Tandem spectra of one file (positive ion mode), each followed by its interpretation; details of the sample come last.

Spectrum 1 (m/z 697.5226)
640.462	8%
639.445	20% C33H65N2NaO6P+ (loss of C4H10)
638.456	50% C34H66NNaO6P+ (loss of C3H9N)
515.450	26%
515.396	10%
514.452	100%
514.329	8% C25H50NNaO6P+
474.446	10%
286.960	8%
252.226	8%
232.906	9%
184.074	9%
158.970	9%
146.982	35% C2H5NaO4P+
Annotation?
Best ion formula, uncertain: C37H75N2NaO6P+. (p = 0.65). Retention time: 8.0 min.

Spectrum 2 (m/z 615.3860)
440.343	5%
439.358	12%
429.072	4%
329.234	8% C18H33O5+
296.889	5%
226.966	4%
200.953	9%
200.026	16%
199.019	100%
198.948	5% C4NaO8+
181.012	14% C8H5O5+
Which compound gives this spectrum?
Best ion formula, uncertain: C34H56NaO8+. (p = 0.69). Retention time: 8.0 min.

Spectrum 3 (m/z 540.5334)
540.534	67% precursor
312.300	15%
312.280	15%
311.295	85% C20H39O2+
302.305	10% C18H40NO2+
284.287	45%
283.262	27% C18H35O2+
283.241	20%
274.268	12%
257.255	18%
256.261	100% C16H34NO+
200.952	48%
200.915	10%
102.087	14%
Identity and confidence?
Best ion formula, uncertain: C34H70NO3+. A better scan would help confirm this. (p = 0.76). Retention time: 7.9 min.

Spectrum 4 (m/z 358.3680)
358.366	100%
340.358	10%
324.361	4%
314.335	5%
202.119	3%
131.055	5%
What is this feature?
Best ion formula, uncertain: C22H48NO2+. Retention time: 6.1 min.

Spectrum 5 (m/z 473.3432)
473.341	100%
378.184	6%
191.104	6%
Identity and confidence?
Best ion formula, uncertain: C30H47O4+. The selected precursor is its M+2 isotope peak. Retention time: 6.6 min.

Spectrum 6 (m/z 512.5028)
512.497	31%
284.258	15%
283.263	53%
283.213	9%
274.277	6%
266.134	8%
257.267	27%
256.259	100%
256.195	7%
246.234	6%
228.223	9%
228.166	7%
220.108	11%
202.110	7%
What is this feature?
Ion formula C32H66NO3+; adduct and structure open. A better scan would help confirm this. Much of the strong signal is not assigned to this ion. Retention time: 7.6 min.

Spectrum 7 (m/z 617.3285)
617.330	11% precursor
558.014	9%
540.009	10%
477.976	5%
443.283	3%
442.302	28%
442.240	13%
441.299	100% C21H46O7P+
441.221	6% C19H38O9P+
393.965	5%
352.945	3%
351.956	5%
331.966	4%
135.004	4%
What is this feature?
Best ion formula, uncertain: C27H54O13P+. This ion alone may not settle the call. (p = 0.69). Retention time: 6.1 min.

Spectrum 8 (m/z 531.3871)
531.390	100% precursor
409.254	5%
219.157	4% C11H23O4+
168.960	4%
134.993	6% C3H3O6+
What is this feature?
Best ion formula, uncertain: C27H56NaO8+. This ion alone may not settle the call. (p = 0.71). Retention time: 6.7 min.

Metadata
Source given for the study: animalia
Acquired on: maXis
Preparation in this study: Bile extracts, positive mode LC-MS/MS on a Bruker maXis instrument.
Material: bile
Method: positive mode LC-MS/MS, maXis
Study: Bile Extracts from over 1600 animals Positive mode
Tags: Bile Acids, Animals, Bile Salts
MassIVE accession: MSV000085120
